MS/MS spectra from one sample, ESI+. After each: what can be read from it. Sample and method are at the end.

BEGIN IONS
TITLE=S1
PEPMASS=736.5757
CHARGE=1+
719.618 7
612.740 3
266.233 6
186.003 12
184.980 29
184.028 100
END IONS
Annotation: Best ion formula, uncertain: C40H83NO8P+. This scan alone may not settle the call. Estimated probability 0.82. Eluted at 58.7 min.
Peak formulas, by exact mass: m/z 184.028 C8H9O3P+•

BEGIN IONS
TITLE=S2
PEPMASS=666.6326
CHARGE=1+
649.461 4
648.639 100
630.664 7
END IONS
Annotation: Ion formula C42H84NO4+; adduct and structure open. This scan alone may not settle the call. Some main peaks are unassigned, so the spectrum may be mixed. Eluted at 59.4 min.

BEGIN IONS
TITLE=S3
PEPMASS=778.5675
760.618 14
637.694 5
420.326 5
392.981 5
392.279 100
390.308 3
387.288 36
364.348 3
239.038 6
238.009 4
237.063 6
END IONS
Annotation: Best ion formula, uncertain: C45H81NO7P+. Estimated probability 0.71. Eluted at 59.0 min.
Peak formulas, by exact mass: m/z 238.009 C6H9NO7P+; m/z 387.288 C25H39O3+; m/z 392.279 C23H38NO4+

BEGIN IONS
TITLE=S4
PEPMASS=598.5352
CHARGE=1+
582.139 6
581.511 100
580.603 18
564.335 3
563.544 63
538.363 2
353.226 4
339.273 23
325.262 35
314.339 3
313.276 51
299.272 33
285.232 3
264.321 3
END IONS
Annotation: Best ion formula, uncertain: C36H72NO5+. Eluted at 59.2 min.

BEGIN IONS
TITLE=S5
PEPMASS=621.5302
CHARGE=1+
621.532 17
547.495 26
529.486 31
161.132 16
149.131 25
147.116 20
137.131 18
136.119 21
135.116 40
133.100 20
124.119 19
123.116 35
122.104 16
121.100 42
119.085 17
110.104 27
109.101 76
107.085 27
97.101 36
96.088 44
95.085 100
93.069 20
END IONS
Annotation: By mass alone: 161.132 C12H17+, 149.131 C11H17+, 147.116 C11H15+, 137.131 C10H17+, 135.116 C10H15+, 133.100 C10H13+, 123.116 C9H15+, 121.100 C9H13+, 119.085 C9H11+, 109.101 C8H13+, 107.085 C8H11+, 97.101 C7H13+, 95.085 C7H11+, 93.069 C7H9+. Formula: undetermined. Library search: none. Eluted at 58.9 min.

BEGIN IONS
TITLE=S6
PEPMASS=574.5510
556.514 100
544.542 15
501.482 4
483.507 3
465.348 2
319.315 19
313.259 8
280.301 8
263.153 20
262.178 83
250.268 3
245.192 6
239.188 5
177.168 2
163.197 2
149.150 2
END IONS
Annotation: Ion formula C38H72NO2+; adduct and structure open. This scan alone may not settle the call. Some main peaks are unassigned, so the spectrum may be mixed. Eluted at 58.7 min.

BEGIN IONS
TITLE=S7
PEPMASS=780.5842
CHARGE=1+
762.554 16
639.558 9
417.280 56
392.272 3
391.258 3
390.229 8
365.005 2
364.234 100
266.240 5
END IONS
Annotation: Best ion formula, uncertain: C45H83NO7P+. Estimated probability 0.71. Eluted at 59.4 min.
Peak formulas, by exact mass: m/z 762.554 C45H79O7P+•

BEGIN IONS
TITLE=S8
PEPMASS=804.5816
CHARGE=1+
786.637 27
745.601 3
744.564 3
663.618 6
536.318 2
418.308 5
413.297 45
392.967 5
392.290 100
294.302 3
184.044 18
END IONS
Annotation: Best ion formula, uncertain: C47H83NO7P+. Estimated probability 0.74. Eluted at 59.2 min.
Peak formulas, by exact mass: m/z 392.290 C20H43NO4P+; m/z 418.308 C29H40NO+

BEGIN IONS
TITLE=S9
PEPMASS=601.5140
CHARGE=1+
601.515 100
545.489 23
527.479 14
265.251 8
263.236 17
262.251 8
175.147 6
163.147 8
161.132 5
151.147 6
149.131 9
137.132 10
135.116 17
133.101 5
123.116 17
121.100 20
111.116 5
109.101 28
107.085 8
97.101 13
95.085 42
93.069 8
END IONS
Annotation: Ion C39H69O4+, likely [M+H-H2O]+ of C39H70O5; structure open. Estimated probability 0.85. Eluted at 58.7 min.
Peak formulas, by exact mass: m/z 93.069 C7H9+; m/z 95.085 C7H11+; m/z 97.101 C7H13+; m/z 107.085 C8H11+; m/z 109.101 C8H13+; m/z 111.116 C8H15+; m/z 121.100 C9H13+; m/z 123.116 C9H15+; m/z 133.101 C10H13+; m/z 135.116 C10H15+; m/z 137.132 C10H17+; m/z 149.131 C11H17+; m/z 151.147 C11H19+; m/z 161.132 C12H17+; m/z 163.147 C12H19+; m/z 175.147 C13H19+; m/z 263.236 C18H31O+; m/z 265.251 C18H33O+; m/z 527.479 C36H63O2+ (loss of C3H6O2); m/z 545.489 C36H65O3+ (loss of C3H4O); m/z 601.515 C39H69O4+ precursor

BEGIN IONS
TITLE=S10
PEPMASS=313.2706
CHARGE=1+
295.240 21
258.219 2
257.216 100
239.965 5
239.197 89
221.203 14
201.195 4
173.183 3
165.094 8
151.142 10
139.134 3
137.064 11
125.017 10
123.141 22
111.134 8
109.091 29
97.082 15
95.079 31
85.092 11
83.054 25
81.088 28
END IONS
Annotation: Ion formula C19H37O3+; adduct and structure open. This scan alone may not settle the call. Some main peaks are unassigned, so the spectrum may be mixed. Eluted at 59.4 min.

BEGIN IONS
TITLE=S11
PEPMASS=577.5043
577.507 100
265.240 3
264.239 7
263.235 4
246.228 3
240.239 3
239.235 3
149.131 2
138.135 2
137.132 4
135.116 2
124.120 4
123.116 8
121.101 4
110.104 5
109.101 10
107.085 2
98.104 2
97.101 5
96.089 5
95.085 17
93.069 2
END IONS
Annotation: By mass alone: 149.131 C11H17+, 137.132 C10H17+, 135.116 C10H15+, 123.116 C9H15+, 121.101 C9H13+, 109.101 C8H13+, 107.085 C8H11+, 97.101 C7H13+, 95.085 C7H11+, 93.069 C7H9+. Tentative formulas, best first: C39H65N2O+ 0.09. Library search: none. Eluted at 58.7 min.

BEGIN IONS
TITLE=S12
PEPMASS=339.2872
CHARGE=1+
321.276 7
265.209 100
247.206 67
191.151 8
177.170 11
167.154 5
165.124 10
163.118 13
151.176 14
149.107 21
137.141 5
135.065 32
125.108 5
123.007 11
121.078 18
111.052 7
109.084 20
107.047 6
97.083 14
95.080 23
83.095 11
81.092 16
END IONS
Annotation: Ion formula C21H39O3+; adduct and structure open. This scan alone may not settle the call. Some main peaks are unassigned, so the spectrum may be mixed. Eluted at 58.6 min.

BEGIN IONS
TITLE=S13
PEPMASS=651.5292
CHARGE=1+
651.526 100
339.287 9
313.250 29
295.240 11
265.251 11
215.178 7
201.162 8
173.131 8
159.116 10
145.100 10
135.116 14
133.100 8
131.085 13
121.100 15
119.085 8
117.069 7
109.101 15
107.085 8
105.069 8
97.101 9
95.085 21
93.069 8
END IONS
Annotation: Tentative formulas, best first: C43H71O4+ 0.81. The first would be C43H70O4 as [M+H]+. Under C43H71O4+: fragments: 339.287 C21H39O3+, 313.250 C22H33O+, 295.240 C22H31+, 265.251 C18H33O+, 215.178 C16H23+, 201.162 C15H21+, 173.131 C13H17+, 159.116 C12H15+, 145.100 C11H13+, 135.116 C10H15+, 133.100 C10H13+, 131.085 C10H11+, 121.100 C9H13+, 119.085 C9H11+, 117.069 C9H9+, 109.101 C8H13+, 107.085 C8H11+, 105.069 C8H9+, 97.101 C7H13+, 95.085 C7H11+, 93.069 C7H9+. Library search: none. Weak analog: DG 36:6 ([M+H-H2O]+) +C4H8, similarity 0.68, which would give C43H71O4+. Eluted at 58.8 min.

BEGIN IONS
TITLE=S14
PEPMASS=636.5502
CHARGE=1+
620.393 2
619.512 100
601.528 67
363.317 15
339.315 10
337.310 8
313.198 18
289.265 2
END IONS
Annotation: Best ion formula, uncertain: C39H74NO5+. Eluted at 59.2 min.

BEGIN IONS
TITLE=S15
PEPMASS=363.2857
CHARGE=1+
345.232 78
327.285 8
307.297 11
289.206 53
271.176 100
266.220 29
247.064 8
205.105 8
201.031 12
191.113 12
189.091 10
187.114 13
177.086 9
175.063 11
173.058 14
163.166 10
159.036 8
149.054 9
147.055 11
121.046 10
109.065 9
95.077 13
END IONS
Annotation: Ion formula C23H39O3+; adduct and structure open. This scan alone may not settle the call. Some main peaks are unassigned, so the spectrum may be mixed. Eluted at 59.4 min.

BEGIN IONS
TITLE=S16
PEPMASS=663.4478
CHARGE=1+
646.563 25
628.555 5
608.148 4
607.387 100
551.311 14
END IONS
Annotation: [M+H]+ of C42H63O4P, probably Tris(2,4-di-tert-butylphenyl)phosphate, CC(C)(C)c1ccc(OP(=O)(Oc2ccc(C(C)(C)C)cc2C(C)(C)C)Oc2ccc(C(C)(C)C)cc2C(C)(C)C)c(C(C)(C)C)c1. This scan alone may not settle the call. Estimated probability 0.74. Eluted at 59.3 min.
Chance of each structure for C42H63O4P [M+H]+: Tris(2,4-di-tert-butylphenyl)phosphate, CC(C)(C)c1ccc(OP(=O)(Oc2ccc(C(C)(C)C)cc2C(C)(C)C)Oc2ccc(C(C)(C)C)cc2C(C)(C)C)c(C(C)(C)C)c1, p=0.74; tris(3,5-ditert-butylphenyl) phosphate, CC(C)(C)c1cc(OP(=O)(Oc2cc(C(C)(C)C)cc(C(C)(C)C)c2)Oc2cc(C(C)(C)C)cc(C(C)(C)C)c2)cc(C(C)(C)C)c1, p=0.04; other, p=0.22
Peak formulas, by exact mass: m/z 607.387 C38H56O4P+ (loss of C4H8)

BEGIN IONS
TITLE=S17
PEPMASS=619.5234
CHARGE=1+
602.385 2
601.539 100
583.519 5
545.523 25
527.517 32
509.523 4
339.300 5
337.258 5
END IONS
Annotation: Likely inorganic or metal-containing ion. Estimated probability 0.80. Eluted at 58.8 min.

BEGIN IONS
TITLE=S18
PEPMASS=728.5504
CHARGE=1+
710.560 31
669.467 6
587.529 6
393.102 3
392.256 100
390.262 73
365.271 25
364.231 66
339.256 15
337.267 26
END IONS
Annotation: Ion C41H79NO7P+, likely [M+H]+ of C41H78NO7P; structure open. This scan alone may not settle the call. Estimated probability 0.93. Eluted at 58.7 min.
Peak formulas, by exact mass: m/z 390.262 C23H36NO4+; m/z 392.256 C26H34NO2+

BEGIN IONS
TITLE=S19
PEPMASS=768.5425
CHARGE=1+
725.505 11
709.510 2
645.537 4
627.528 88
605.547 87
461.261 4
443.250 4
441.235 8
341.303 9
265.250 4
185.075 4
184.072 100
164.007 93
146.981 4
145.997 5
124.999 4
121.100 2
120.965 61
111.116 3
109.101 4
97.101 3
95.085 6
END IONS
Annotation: Ion formula C41H80NNaO8P+; adduct and structure open. Likely class: Glycerophospholipids. This scan alone may not settle the call. Estimated probability 0.92. Eluted at 58.7 min.
Peak formulas, by exact mass: m/z 95.085 C7H11+; m/z 145.997 C2H6NNaO3P+; m/z 146.981 C2H5NaO4P+; m/z 164.007 C2H8NNaO4P+; m/z 265.250 C18H33O+; m/z 341.303 C21H41O3+; m/z 441.235 C21H39NaO6P+; m/z 627.528 C39H72NaO4+; m/z 645.537 C39H74NaO5+; m/z 725.505 C39H75NaO8P+ (loss of C2H5N)

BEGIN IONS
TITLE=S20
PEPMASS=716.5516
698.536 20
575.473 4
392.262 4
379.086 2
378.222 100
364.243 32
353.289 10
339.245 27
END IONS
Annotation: Ion formula C40H79NO7P+; adduct and structure open. This scan alone may not settle the call. Eluted at 58.9 min.

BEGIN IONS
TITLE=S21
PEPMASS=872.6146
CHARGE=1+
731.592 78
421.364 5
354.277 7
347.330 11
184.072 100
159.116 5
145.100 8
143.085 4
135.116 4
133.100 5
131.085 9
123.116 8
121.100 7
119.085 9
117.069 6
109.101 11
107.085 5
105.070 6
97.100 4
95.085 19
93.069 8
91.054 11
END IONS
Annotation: By mass alone: 145.100 C11H13+, 131.085 C10H11+, 123.116 C9H15+, 121.100 C9H13+, 119.085 C9H11+, 117.069 C9H9+, 109.101 C8H13+, 107.085 C8H11+, 105.070 C8H9+, 95.085 C7H11+, 93.069 C7H9+, 91.054 C7H7+. Formula: undetermined. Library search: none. Eluted at 59.1 min.

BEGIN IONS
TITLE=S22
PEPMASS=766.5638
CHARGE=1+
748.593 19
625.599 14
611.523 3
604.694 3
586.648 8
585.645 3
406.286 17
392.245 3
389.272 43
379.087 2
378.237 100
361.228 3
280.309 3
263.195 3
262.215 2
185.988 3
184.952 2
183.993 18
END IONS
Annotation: Ion formula C44H81NO7P+; adduct and structure open. This scan alone may not settle the call. Estimated probability 0.96. Eluted at 58.6 min.
Peak formulas, by exact mass: m/z 378.237 C18H37NO5P+

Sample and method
Species: Mus musculus
Preparation in this study: Modified Folch chloroform-methanol-water extraction; lipid layer in methanol; nanoUPLC HSS T3 column, 90 min gradient; Velos Orbitrap, HCD and CID, positive mode.
Study design: Lipidomics of mouse lungs during normal postnatal development, comparing post-natal day 7, day 14 and adult animals. Lipid fractions from a modified Folch extraction were analysed by LC-MS/MS.
Strain: C57BL/6J
Material: lung
Method: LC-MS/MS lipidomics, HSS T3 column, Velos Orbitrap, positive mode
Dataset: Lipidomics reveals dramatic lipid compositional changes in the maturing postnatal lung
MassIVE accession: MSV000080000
